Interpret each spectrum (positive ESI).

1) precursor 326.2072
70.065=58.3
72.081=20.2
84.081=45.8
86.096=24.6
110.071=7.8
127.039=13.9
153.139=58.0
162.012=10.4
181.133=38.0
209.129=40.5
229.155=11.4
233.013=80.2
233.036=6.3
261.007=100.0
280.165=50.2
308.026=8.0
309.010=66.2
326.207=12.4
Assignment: Losses from the precursor: C2H6O to 280.165. Low-mass fragments fit 153.139 C9H17N2+, 86.096 C5H12N+, 84.081 C5H10N+, 72.081 C4H10N+, 70.065 C4H8N+. Possible markers: 86.096 (leucine or isoleucine immonium), 84.081 (lysine or pipecolate immonium), 70.065 (proline immonium). RT = 1.7 min

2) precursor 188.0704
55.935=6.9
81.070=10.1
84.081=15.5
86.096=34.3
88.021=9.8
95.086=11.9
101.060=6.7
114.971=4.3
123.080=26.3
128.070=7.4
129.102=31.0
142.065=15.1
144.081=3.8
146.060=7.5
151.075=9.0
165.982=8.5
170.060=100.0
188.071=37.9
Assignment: Composition C11H10NO2+; not identified further. RT = 1.4 min

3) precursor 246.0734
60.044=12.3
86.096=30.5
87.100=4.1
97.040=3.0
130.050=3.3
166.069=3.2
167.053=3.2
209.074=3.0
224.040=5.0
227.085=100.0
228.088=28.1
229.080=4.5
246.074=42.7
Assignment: Composition C11H13NNaO4+; not identified further. This ion alone may not settle the call. Much of the strong signal is not assigned to this ion. RT = 2.3 min

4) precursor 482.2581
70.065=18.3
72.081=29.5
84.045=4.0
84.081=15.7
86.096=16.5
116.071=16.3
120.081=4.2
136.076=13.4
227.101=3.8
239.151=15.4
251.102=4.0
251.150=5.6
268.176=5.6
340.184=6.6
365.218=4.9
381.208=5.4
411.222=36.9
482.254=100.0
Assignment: Low-mass fragments fit 136.076 C8H10NO+, 120.081 C8H10N+, 116.071 C5H10NO2+, 86.096 C5H12N+, 84.081 C5H10N+, 84.045 C4H6NO+, 72.081 C4H10N+, 70.065 C4H8N+. Possible markers: 136.076 (tyrosine immonium), 86.096 (leucine or isoleucine immonium), 84.081 (lysine or pipecolate immonium). RT = 2.1 min

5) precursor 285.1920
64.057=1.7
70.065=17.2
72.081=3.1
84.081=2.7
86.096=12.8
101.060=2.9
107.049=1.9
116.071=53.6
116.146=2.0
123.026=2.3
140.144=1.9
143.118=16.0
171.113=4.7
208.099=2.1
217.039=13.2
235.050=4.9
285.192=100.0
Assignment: Likely formula C13H24N4O3 ([M+H]+, ion C13H25N4O3+). (p = 0.79). RT = 1.7 min.
Peak assignments: 285.192 = precursor; 171.113 = C8H15N2O2+; 143.118 = C7H15N2O+; 116.071 = C5H10NO2+; 101.060 = C5H9O2+; 86.096 = C5H12N+; 84.081 = C5H10N+; 72.081 = C4H10N+; 70.065 = C4H8N+

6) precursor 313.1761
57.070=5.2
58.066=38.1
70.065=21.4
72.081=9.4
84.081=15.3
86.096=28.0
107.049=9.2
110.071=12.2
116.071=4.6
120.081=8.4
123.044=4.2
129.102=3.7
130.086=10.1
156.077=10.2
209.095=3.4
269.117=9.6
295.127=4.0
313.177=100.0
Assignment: Tentative composition C15H25N2O5+. This ion alone may not settle the call. (p = 0.82). RT = 2.1 min.
Peak assignments: 313.177 = precursor; 130.086 = C6H12NO2+; 129.102 = C6H13N2O+; 123.044 = C7H7O2+; 120.081 = C8H10N+; 116.071 = C5H10NO2+; 107.049 = C7H7O+; 86.096 = C5H12N+; 84.081 = C5H10N+; 72.081 = C4H10N+; 70.065 = C4H8N+; 58.066 = C3H8N+; 57.070 = C4H9+

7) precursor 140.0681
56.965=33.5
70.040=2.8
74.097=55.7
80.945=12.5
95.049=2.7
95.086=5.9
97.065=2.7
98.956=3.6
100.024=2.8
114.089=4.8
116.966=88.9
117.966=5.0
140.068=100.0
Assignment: Tentative composition C5H11NNaO2+. This spectrum alone may not be enough to confirm it. Much of the strong signal is not assigned to this ion. RT = 2.3 min

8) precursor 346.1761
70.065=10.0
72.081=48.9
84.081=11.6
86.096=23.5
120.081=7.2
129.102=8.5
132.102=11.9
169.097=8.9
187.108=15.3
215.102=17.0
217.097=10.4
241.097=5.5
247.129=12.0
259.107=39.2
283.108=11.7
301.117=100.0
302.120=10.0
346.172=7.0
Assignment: Candidate ion formulas, none certain: C18H24N3O4+, score 0.60. The first would be C18H23N3O4 as [M+H]+. Under C18H24N3O4+: main product ions: 301.117 C16H17N2O4+, 283.108 C16H15N2O3+, 259.107 C14H15N2O3+, 241.097 C14H13N2O2+, 217.097 C12H13N2O2+, 215.102 C9H15N2O4+, 187.108 C8H15N2O3+, 169.097 C8H13N2O2+, 132.102 C6H14NO2+, 129.102 C6H13N2O+, 120.081 C8H10N+, 86.096 C5H12N+, 84.081 C5H10N+, 72.081 C4H10N+, 70.065 C4H8N+. RT = 2.3 min

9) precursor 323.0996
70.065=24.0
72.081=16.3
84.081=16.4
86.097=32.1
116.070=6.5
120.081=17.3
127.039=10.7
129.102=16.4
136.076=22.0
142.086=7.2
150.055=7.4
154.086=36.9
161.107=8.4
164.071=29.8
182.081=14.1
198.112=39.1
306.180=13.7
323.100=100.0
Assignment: Losses from the precursor: C2H8NO4P to 182.081. Low-mass fragments fit 161.107 C10H13N2+, 154.086 C8H12NO2+, 142.086 C7H12NO2+, 136.076 C8H10NO+, 120.081 C8H10N+, 116.070 C5H10NO2+, 86.097 C5H12N+, 84.081 C5H10N+, 72.081 C4H10N+, 70.065 C4H8N+. Possible markers: 136.076 (tyrosine immonium), 120.081 (phenylalanine immonium), 86.097 (leucine or isoleucine immonium). Candidate ion formulas, none certain: C11H20N2O7P+, score 0.30; C16H16N2NaO4+, score 0.12. RT = 2.3 min

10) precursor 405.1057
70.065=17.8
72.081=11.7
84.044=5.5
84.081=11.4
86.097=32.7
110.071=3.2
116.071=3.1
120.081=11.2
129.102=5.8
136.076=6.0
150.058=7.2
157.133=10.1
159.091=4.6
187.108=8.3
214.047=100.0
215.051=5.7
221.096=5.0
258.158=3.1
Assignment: Tentative composition C20H18N2NaO6+. (p = 0.54). RT = 2.3 min.
Peak assignments: 221.096 = C16H13O+; 214.047 = C10H9NNaO3+; 159.091 = C10H11N2+; 136.076 = C8H10NO+; 120.081 = C8H10N+; 84.081 = C5H10N+; 84.044 = C4H6NO+; 72.081 = C4H10N+; 70.065 = C4H8N+

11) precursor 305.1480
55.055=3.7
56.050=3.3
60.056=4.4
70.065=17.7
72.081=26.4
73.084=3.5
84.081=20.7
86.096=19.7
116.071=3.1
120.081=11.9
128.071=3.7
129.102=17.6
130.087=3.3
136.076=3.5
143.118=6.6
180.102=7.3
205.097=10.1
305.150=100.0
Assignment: Tentative composition C16H21N2O4+. This ion alone may not settle the call. (p = 0.65). RT = 2.0 min.
Peak assignments: 305.150 = precursor; 205.097 = C11H13N2O2+; 180.102 = C10H14NO2+; 143.118 = C7H15N2O+; 136.076 = C8H10NO+; 130.087 = C6H12NO2+; 129.102 = C6H13N2O+; 128.071 = C6H10NO2+; 120.081 = C8H10N+; 116.071 = C5H10NO2+; 86.096 = C5H12N+; 84.081 = C5H10N+; 72.081 = C4H10N+; 70.065 = C4H8N+; 56.050 = C3H6N+; 55.055 = C4H7+

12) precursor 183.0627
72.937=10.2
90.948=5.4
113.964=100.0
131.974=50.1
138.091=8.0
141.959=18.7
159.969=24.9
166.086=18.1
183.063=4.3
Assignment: Tentative composition C7H12NaO4+. Much of the strong signal is not assigned to this ion. RT = 1.6 min

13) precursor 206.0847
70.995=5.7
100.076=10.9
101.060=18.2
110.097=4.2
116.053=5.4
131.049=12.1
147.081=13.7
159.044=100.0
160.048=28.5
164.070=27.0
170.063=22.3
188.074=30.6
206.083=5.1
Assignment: Losses from the precursor: H2O to 188.074, 2 H2O to 170.063. Low-mass fragments fit 101.060 C5H9O2+, 100.076 C5H10NO+. RT = 2.2 min

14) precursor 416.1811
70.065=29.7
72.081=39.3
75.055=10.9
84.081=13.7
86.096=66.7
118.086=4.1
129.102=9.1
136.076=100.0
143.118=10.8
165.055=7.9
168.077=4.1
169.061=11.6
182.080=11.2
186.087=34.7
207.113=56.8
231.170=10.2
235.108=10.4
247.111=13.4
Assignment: Likely formula C21H25N3O6 ([M+H]+, ion C21H26N3O6+). (p = 0.83). RT = 2.0 min.
Peak assignments: 235.108 = C12H15N2O3+; 207.113 = C11H15N2O2+; 186.087 = C7H12N3O3+; 182.080 = C9H12NO3+; 169.061 = C7H9N2O3+; 168.077 = C7H10N3O2+; 165.055 = C9H9O3+; 143.118 = C7H15N2O+; 136.076 = C8H10NO+; 129.102 = C6H13N2O+; 118.086 = C5H12NO2+; 86.096 = C5H12N+; 84.081 = C5H10N+; 75.055 = C2H7N2O+; 72.081 = C4H10N+; 70.065 = C4H8N+
Candidates for C21H25N3O6 [M+H]+, with the chance of each: Ala-Tyr-Tyr, CC(N)C(=O)NC(Cc1ccc(O)cc1)C(=O)NC(Cc1ccc(O)cc1)C(=O)O: 31%; Tyr-Ala-Tyr, CC(NC(=O)C(N)Cc1ccc(O)cc1)C(=O)NC(Cc1ccc(O)cc1)C(=O)O: 8%; Ser-Phe-Tyr, NC(CO)C(=O)NC(Cc1ccccc1)C(=O)NC(Cc1ccc(O)cc1)C(=O)O: 6%; CC(N)C(=O)NC(Cc1ccc(O)cc1)C(=O)NC(Cc1cccc(O)c1)C(=O)O (in silico): 5%; Tyr-Tyr-Ala, CC(NC(=O)C(Cc1ccc(O)cc1)NC(=O)C(N)Cc1ccc(O)cc1)C(=O)O: 4%; other: 46%

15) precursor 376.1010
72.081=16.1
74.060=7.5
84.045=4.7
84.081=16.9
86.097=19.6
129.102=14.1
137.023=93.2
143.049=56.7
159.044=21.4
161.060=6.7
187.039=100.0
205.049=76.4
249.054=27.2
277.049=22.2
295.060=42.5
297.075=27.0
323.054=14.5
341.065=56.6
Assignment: Losses from the precursor: H2O + NH3 to 341.065. Low-mass fragments fit 129.102 C6H13N2O+, 86.097 C5H12N+, 84.081 C5H10N+, 74.060 C3H8NO+, 72.081 C4H10N+. Possible markers: 86.097 (leucine or isoleucine immonium), 84.081 (lysine or pipecolate immonium). Candidate ion formulas, none certain: C12H19N5O7P+, score 0.50; C19H19FNO4S+, score 0.29; C18H18NO8+, score 0.20. RT = 1.5 min

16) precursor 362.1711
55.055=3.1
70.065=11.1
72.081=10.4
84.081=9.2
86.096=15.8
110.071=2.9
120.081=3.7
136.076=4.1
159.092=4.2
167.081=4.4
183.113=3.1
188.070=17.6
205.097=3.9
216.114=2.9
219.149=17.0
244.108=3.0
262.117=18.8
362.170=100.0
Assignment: Likely formula C18H23N3O5 ([M+H]+, ion C18H24N3O5+). (p = 0.81). RT = 1.9 min.
Peak assignments: 362.170 = precursor; 262.117 = C13H16N3O3+; 244.108 = C13H14N3O2+; 219.149 = C13H19N2O+; 216.114 = C14H16O2+•; 205.097 = C11H13N2O2+; 188.070 = C11H10NO2+; 183.113 = C9H15N2O2+; 167.081 = C8H11N2O2+; 159.092 = C10H11N2+; 136.076 = C8H10NO+; 120.081 = C8H10N+; 110.071 = C5H8N3+; 86.096 = C5H12N+; 84.081 = C5H10N+; 72.081 = C4H10N+; 70.065 = C4H8N+; 55.055 = C4H7+
Candidates for C18H23N3O5 [M+H]+, with the chance of each: CC(C)(C)OC(=O)NCC(=O)NC(Cc1c[nH]c2ccccc12)C(=O)O: 38%; other: 62%

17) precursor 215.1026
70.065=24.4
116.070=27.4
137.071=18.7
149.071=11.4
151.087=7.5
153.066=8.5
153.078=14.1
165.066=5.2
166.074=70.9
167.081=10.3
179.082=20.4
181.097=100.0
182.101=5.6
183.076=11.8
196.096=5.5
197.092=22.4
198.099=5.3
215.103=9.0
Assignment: Tentative composition C9H15N2O4+. (p = 0.73). RT = 2.1 min.
Peak assignments: 215.103 = precursor; 197.092 = C9H13N2O3+; 183.076 = C8H11N2O3+; 179.082 = C9H11N2O2+; 167.081 = C8H11N2O2+; 166.074 = C8H10N2O2+•; 165.066 = C8H9N2O2+; 153.078 = C8H11NO2+•; 153.066 = C7H9N2O2+; 151.087 = C8H11N2O+; 149.071 = C8H9N2O+; 137.071 = C7H9N2O+; 116.070 = C5H10NO2+; 70.065 = C4H8N+

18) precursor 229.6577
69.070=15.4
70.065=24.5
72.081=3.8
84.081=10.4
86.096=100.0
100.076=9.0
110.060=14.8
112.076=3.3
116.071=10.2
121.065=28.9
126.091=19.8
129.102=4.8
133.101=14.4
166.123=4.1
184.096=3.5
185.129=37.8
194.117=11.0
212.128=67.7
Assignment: Unassigned. RT = 1.6 min

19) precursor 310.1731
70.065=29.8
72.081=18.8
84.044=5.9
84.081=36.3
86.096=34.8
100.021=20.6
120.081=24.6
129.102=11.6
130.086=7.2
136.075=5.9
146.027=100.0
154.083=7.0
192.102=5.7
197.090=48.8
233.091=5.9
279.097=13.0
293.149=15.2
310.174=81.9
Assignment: Likely formula C13H25N3O4 ([M+Na]+, ion C13H25N3NaO4+). (p = 0.76). RT = 2.1 min.
Peak assignments: 310.174 = precursor; 197.090 = C7H14N2NaO3+; 192.102 = C11H14NO2+; 154.083 = C6H13NNaO2+; 136.075 = C8H10NO+; 130.086 = C6H12NO2+; 129.102 = C6H13N2O+; 120.081 = C8H10N+; 86.096 = C5H12N+; 84.081 = C5H10N+; 84.044 = C4H6NO+; 72.081 = C4H10N+; 70.065 = C4H8N+

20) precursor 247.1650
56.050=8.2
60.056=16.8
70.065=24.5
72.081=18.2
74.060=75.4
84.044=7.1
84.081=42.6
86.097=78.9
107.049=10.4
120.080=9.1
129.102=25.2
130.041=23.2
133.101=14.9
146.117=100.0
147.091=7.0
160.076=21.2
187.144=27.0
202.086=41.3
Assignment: Likely formula C11H22N2O4 ([M+H]+, ion C11H23N2O4+). Class: Carboxylic acids and derivatives. A better scan would help confirm this. (p = 0.87). RT = 2.1 min.
Peak assignments: 187.144 = C9H19N2O2+; 147.091 = C9H11N2+; 146.117 = C7H16NO2+; 133.101 = C10H13+; 130.041 = C9H6O+•; 129.102 = C6H13N2O+; 120.080 = C8H10N+; 107.049 = C7H7O+; 86.097 = C5H12N+; 84.081 = C5H10N+; 84.044 = C4H6NO+; 74.060 = C3H8NO+; 72.081 = C4H10N+; 70.065 = C4H8N+; 56.050 = C3H6N+

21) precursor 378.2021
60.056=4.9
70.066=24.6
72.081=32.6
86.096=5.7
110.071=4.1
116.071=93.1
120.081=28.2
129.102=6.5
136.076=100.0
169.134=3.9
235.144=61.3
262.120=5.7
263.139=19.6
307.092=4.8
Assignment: Tentatively Tyr-Val-Pro, CC(C)C(NC(=O)C(N)Cc1ccc(O)cc1)C(=O)N1CCCC1C(=O)O or a related isomer (C19H27N3O5, [M+H]+). Class: Carboxylic acids and derivatives. (p = 0.52). RT = 1.4 min.
Peak assignments: 263.139 = C14H19N2O3+; 235.144 = C13H19N2O2+; 136.076 = C8H10NO+; 129.102 = C6H13N2O+; 120.081 = C8H10N+; 116.071 = C5H10NO2+; 110.071 = C5H8N3+; 86.096 = C5H12N+; 72.081 = C4H10N+; 70.066 = C4H8N+
Candidates for C19H27N3O5 [M+H]+, with the chance of each: Val-Tyr-Pro, CC(C)C(N)C(=O)NC(Cc1ccc(O)cc1)C(=O)N1CCCC1C(=O)O: 27%; Tyr-Val-Pro, CC(C)C(NC(=O)C(N)Cc1ccc(O)cc1)C(=O)N1CCCC1C(=O)O: 20%; other: 53%

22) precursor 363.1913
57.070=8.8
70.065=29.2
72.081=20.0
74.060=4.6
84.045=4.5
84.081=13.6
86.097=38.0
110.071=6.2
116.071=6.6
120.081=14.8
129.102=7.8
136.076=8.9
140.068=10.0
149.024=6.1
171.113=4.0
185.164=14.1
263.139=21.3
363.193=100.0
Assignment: Tentative composition C19H27N2O5+. Class: Carboxylic acids and derivatives. (p = 0.65). RT = 2.3 min.
Peak assignments: 363.193 = precursor; 263.139 = C14H19N2O3+; 185.164 = C10H21N2O+; 171.113 = C8H15N2O2+; 149.024 = C8H5O3+; 136.076 = C8H10NO+; 129.102 = C6H13N2O+; 120.081 = C8H10N+; 116.071 = C5H10NO2+; 86.097 = C5H12N+; 84.081 = C5H10N+; 84.045 = C4H6NO+; 74.060 = C3H8NO+; 72.081 = C4H10N+; 70.065 = C4H8N+; 57.070 = C4H9+

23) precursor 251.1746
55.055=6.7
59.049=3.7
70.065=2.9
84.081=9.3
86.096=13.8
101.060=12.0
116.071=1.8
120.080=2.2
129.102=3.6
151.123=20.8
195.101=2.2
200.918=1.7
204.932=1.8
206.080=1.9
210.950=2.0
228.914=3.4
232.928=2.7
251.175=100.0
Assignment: Tentative composition C14H23N2O2+. (p = 0.77). RT = 1.9 min.
Peak assignments: 251.175 = precursor; 151.123 = C9H15N2+; 129.102 = C6H13N2O+; 120.080 = C8H10N+; 116.071 = C5H10NO2+; 101.060 = C5H9O2+; 86.096 = C5H12N+; 84.081 = C5H10N+; 70.065 = C4H8N+; 59.049 = C3H7O+; 55.055 = C4H7+

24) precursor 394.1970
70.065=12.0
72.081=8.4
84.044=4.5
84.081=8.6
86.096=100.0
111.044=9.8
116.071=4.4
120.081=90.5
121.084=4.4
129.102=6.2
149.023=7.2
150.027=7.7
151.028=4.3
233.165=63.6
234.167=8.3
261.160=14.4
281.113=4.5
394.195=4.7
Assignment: Tentatively Ile-Phe-Asp, CCC(C)C(N)C(=O)NC(Cc1ccccc1)C(=O)NC(CC(=O)O)C(=O)O or a related isomer (C19H27N3O6, [M+H]+). Class: Carboxylic acids and derivatives. (p = 0.50). RT = 2.1 min.
Peak assignments: 394.195 = precursor; 281.113 = C13H17N2O5+; 261.160 = C15H21N2O2+; 233.165 = C14H21N2O+; 149.023 = C8H5O3+; 129.102 = C6H13N2O+; 120.081 = C8H10N+; 116.071 = C5H10NO2+; 111.044 = C6H7O2+; 86.096 = C5H12N+; 84.081 = C5H10N+; 84.044 = C4H6NO+; 72.081 = C4H10N+; 70.065 = C4H8N+
Candidates for C19H27N3O6 [M+H]+, with the chance of each: Ile-Phe-Asp, CCC(C)C(N)C(=O)NC(Cc1ccccc1)C(=O)NC(CC(=O)O)C(=O)O: 50%; Leu-Phe-Asp, CC(C)CC(N)C(=O)NC(Cc1ccccc1)C(=O)NC(CC(=O)O)C(=O)O: 9%; other: 41%

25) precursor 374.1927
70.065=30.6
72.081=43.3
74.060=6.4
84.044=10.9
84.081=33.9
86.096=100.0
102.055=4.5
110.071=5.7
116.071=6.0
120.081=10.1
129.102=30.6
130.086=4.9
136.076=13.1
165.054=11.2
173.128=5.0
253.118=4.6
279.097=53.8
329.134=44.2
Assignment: Losses from the precursor: C2H7N to 329.134. Low-mass fragments fit 136.076 C8H10NO+, 120.081 C8H10N+, 116.071 C5H10NO2+, 110.071 C5H8N3+, 86.096 C5H12N+, 84.081 C5H10N+, 84.044 C4H6NO+, 74.060 C3H8NO+, 72.081 C4H10N+, 70.065 C4H8N+. Possible markers: 86.096 (leucine or isoleucine immonium), 84.081 (lysine or pipecolate immonium), 70.065 (proline immonium). RT = 2.1 min

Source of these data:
Organism or sample type: Homo sapiens
Mass spectrometer: Q Exactive
Method: C18 RP UHPLC positive, Q Exactive
Material: stool
Treatment: stored dry (no buffer)
Dataset: Neurogerm Core buffer-stored samples.
